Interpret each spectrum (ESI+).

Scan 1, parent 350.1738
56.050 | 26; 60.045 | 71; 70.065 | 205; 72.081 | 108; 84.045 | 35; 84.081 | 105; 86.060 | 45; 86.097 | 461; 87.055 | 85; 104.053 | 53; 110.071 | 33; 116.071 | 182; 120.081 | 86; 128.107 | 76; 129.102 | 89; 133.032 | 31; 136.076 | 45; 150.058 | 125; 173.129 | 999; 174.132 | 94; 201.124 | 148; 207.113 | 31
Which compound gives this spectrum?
C14H28N3O5S+; most likely C14H27N3O5S as [M+H]+. No structure assigned. Class: Carboxylic acids and derivatives. Estimated probability 0.99. Retention 121 s.
Peak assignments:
201.124 = C9H17N2O3+ loss of C5H11NO2S
173.129 = C8H17N2O2+ loss of C6H11NO3S
150.058 = C5H12NO2S+
136.076 = C8H10NO+
129.102 = C6H13N2O+
128.107 = C7H14NO+
120.081 = C8H10N+
116.071 = C5H10NO2+
104.053 = C4H10NS+
87.055 = C3H7N2O+
86.097 = C5H12N+
86.060 = C4H8NO+
84.081 = C5H10N+
72.081 = C4H10N+
70.065 = C4H8N+
60.045 = C2H6NO+
Structure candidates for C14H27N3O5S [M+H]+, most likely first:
Ser-Ile-Met, CCC(C)C(NC(=O)C(N)CO)C(=O)NC(CCSC)C(=O)O, p=30%
Ser-Leu-Met, CSCCC(NC(=O)C(CC(C)C)NC(=O)C(N)CO)C(=O)O, p=16%
other, p=54%

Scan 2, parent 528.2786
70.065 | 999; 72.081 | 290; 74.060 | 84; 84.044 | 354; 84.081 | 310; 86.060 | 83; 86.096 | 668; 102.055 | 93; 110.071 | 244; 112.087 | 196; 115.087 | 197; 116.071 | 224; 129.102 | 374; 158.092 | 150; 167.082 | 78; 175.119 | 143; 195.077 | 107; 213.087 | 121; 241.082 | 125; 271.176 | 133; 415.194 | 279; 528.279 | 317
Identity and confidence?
Tentative composition C22H38N7O8+. The call may need more than this one scan. Estimated probability 0.51. Retention 127 s.
Peak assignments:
528.279 = C22H38N7O8+ (precursor)
415.194 = C16H27N6O7+ loss of C6H11NO
271.176 = C12H23N4O3+
241.082 = C10H13N2O5+
213.087 = C9H13N2O4+
195.077 = C9H11N2O3+
175.119 = C6H15N4O2+
167.082 = C8H11N2O2+
158.092 = C6H12N3O2+
129.102 = C6H13N2O+
116.071 = C5H10NO2+
115.087 = C5H11N2O+
112.087 = C5H10N3+
110.071 = C5H8N3+
102.055 = C4H8NO2+
86.096 = C5H12N+
86.060 = C4H8NO+
84.081 = C5H10N+
84.044 = C4H6NO+
74.060 = C3H8NO+
72.081 = C4H10N+
70.065 = C4H8N+

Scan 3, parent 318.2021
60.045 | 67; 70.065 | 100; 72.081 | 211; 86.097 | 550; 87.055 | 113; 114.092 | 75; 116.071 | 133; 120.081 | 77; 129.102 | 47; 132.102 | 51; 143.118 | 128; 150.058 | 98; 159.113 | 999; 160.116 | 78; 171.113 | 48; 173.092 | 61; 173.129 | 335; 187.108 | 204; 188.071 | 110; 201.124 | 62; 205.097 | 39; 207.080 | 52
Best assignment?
Tentatively Ser-Val-Leu, CC(C)CC(NC(=O)C(NC(=O)C(N)CO)C(C)C)C(=O)O or a related isomer (C14H27N3O5, [M+H]+). Estimated probability 0.51. Retention 126 s.
Peak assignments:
201.124 = C9H17N2O3+ loss of C5H11NO2
187.108 = C8H15N2O3+ loss of C6H13NO2
173.129 = C8H17N2O2+ loss of C6H11NO3
173.092 = C7H13N2O3+ loss of C7H15NO2
171.113 = C8H15N2O2+ loss of C6H13NO3
159.113 = C7H15N2O2+ loss of C7H13NO3
143.118 = C7H15N2O+ loss of C7H13NO4
132.102 = C6H14NO2+ loss of C8H14N2O3
129.102 = C6H13N2O+ loss of C8H15NO4
120.081 = C8H10N+ loss of C6H18N2O5
116.071 = C5H10NO2+
114.092 = C6H12NO+
87.055 = C3H7N2O+
86.097 = C5H12N+
72.081 = C4H10N+
70.065 = C4H8N+
60.045 = C2H6NO+
Structure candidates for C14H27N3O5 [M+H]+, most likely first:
Ser-Val-Ile, CCC(C)C(NC(=O)C(NC(=O)C(N)CO)C(C)C)C(=O)O, p=20%
Ser-Val-Leu, CC(C)CC(NC(=O)C(NC(=O)C(N)CO)C(C)C)C(=O)O, p=15%
Ser-Leu-Val, CC(C)CC(NC(=O)C(N)CO)C(=O)NC(C(=O)O)C(C)C, p=7%
other, p=58%

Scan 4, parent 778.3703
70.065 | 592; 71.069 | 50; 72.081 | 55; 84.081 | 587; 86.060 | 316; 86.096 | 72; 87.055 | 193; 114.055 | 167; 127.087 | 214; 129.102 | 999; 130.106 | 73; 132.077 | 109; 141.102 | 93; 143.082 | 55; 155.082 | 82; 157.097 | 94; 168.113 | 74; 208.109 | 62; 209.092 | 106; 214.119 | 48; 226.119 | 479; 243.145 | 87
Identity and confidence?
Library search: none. No confident formula. Fragments with one fitting formula: 168.113 C8H14N3O+, 157.097 C7H13N2O2+, 155.082 C7H11N2O2+, 143.082 C6H11N2O2+, 141.102 C7H13N2O+, 129.102 C6H13N2O+, 127.087 C6H11N2O+, 114.055 C5H8NO2+, 87.055 C3H7N2O+, 86.096 C5H12N+, 86.060 C4H8NO+, 84.081 C5H10N+, 72.081 C4H10N+, 70.065 C4H8N+. Retention 124 s.

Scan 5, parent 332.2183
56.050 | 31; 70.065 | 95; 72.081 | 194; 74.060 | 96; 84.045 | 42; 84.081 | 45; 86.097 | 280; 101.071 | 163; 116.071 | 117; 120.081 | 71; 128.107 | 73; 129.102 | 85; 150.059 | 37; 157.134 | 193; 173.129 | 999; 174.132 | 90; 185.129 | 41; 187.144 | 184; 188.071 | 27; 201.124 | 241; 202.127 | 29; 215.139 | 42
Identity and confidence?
C15H30N3O5+; most likely C15H29N3O5 as [M+H]+. No structure assigned. Estimated probability 0.96. Retention 124 s.
Peak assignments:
215.139 = C10H19N2O3+ loss of C5H11NO2
201.124 = C9H17N2O3+ loss of C6H13NO2
187.144 = C9H19N2O2+ loss of C6H11NO3
185.129 = C9H17N2O2+ loss of C6H13NO3
173.129 = C8H17N2O2+ loss of C7H13NO3
157.134 = C8H17N2O+ loss of C7H13NO4
129.102 = C6H13N2O+
128.107 = C7H14NO+
120.081 = C8H10N+
116.071 = C5H10NO2+
101.071 = C4H9N2O+
86.097 = C5H12N+
84.081 = C5H10N+
84.045 = C4H6NO+
74.060 = C3H8NO+
72.081 = C4H10N+
70.065 = C4H8N+
Structure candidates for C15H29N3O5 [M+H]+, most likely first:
Thr-Val-Leu, CC(C)CC(NC(=O)C(NC(=O)C(N)C(C)O)C(C)C)C(=O)O, p=20%
Thr-Val-Ile, CCC(C)C(NC(=O)C(NC(=O)C(N)C(C)O)C(C)C)C(=O)O, p=14%
other, p=66%

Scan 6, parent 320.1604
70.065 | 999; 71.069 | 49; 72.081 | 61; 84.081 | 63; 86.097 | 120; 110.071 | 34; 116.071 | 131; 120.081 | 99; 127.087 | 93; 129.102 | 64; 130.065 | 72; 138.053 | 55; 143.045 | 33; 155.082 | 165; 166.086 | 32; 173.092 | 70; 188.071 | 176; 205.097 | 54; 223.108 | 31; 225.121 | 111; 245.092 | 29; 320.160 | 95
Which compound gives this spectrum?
Tentatively Pro-Gly-Phe, O=C(CNC(=O)C1CCCN1)NC(Cc1ccccc1)C(=O)O or a related isomer (C16H21N3O4, [M+H]+). Estimated probability 0.65. Retention 121 s.
Peak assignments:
320.160 = C16H22N3O4+ (precursor)
205.097 = C11H13N2O2+ loss of C5H9NO2
188.071 = C11H10NO2+ loss of C5H12N2O2
173.092 = C7H13N2O3+ loss of C9H9NO
155.082 = C7H11N2O2+ loss of C9H11NO2
130.065 = C9H8N+ loss of C7H14N2O4
129.102 = C6H13N2O+ loss of C10H9NO3
127.087 = C6H11N2O+ loss of C10H11NO3
120.081 = C8H10N+
116.071 = C5H10NO2+
86.097 = C5H12N+
84.081 = C5H10N+
72.081 = C4H10N+
70.065 = C4H8N+
Structure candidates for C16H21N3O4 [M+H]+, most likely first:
Pro-Gly-Phe, O=C(CNC(=O)C1CCCN1)NC(Cc1ccccc1)C(=O)O, p=65%
other, p=35%

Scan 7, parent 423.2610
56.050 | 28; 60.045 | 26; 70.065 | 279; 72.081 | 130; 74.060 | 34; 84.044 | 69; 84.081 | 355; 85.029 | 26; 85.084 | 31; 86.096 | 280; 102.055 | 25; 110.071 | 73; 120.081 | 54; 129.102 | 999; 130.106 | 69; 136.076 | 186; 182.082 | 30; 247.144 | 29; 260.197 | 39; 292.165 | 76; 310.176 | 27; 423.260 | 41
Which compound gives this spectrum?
Tentative composition C21H35N4O5+. This scan alone may not settle the call. Estimated probability 0.54. Retention 125 s.
Peak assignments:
423.260 = C21H35N4O5+ (precursor)
292.165 = C15H22N3O3+ loss of C6H13NO2
136.076 = C8H10NO+
129.102 = C6H13N2O+
120.081 = C8H10N+
110.071 = C5H8N3+
86.096 = C5H12N+
84.081 = C5H10N+
84.044 = C4H6NO+
72.081 = C4H10N+
70.065 = C4H8N+
Structure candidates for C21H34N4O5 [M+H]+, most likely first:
Lys-Leu-Tyr, CC(C)CC(NC(=O)C(N)CCCCN)C(=O)NC(Cc1ccc(O)cc1)C(=O)O, p=11%
Lys-Ile-Tyr, CCC(C)C(NC(=O)C(N)CCCCN)C(=O)NC(Cc1ccc(O)cc1)C(=O)O, p=6%
Leu-Lys-Tyr, CC(C)CC(N)C(=O)NC(CCCCN)C(=O)NC(Cc1ccc(O)cc1)C(=O)O, p=5%
other, p=78%

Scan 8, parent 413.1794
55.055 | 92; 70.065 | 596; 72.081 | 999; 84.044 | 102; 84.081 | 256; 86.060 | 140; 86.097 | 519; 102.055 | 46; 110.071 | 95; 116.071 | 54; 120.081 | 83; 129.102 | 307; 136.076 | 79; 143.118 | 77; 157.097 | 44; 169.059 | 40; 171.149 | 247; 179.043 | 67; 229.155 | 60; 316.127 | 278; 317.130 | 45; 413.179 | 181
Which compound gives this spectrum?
Tentatively Phe-Gln-Pro, NC(=O)CCC(NC(=O)C(N)Cc1ccccc1)C(=O)N1CCCC1C(=O)O or a related isomer (C19H26N4O5, [M+Na]+). Another ion of the same compound would help confirm this. Estimated probability 0.62. Retention 122 s.
Peak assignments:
413.179 = C19H26N4NaO5+ (precursor)
316.127 = C14H19N3NaO4+ loss of C5H7NO
229.155 = C11H21N2O3+ loss of C8H5N2NaO2
179.043 = C6H8N2NaO3+
171.149 = C9H19N2O+
169.059 = C5H10N2NaO3+
157.097 = C7H13N2O2+
143.118 = C7H15N2O+
136.076 = C8H10NO+
129.102 = C6H13N2O+
120.081 = C8H10N+
116.071 = C5H10NO2+
110.071 = C5H8N3+
102.055 = C4H8NO2+
86.097 = C5H12N+
86.060 = C4H8NO+
84.081 = C5H10N+
84.044 = C4H6NO+
72.081 = C4H10N+
70.065 = C4H8N+
55.055 = C4H7+

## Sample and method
Organism or sample type: Prevotella buccae
Acquired on: Q Exactive
Preparation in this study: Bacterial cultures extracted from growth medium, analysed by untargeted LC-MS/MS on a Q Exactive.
Strain: G000184945 | Segatella buccae A021
Time: 72 h
Material: bacterial culture
Treatment: bile acids added
Study: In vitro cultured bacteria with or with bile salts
Keywords: Bile acids, Mono-culture
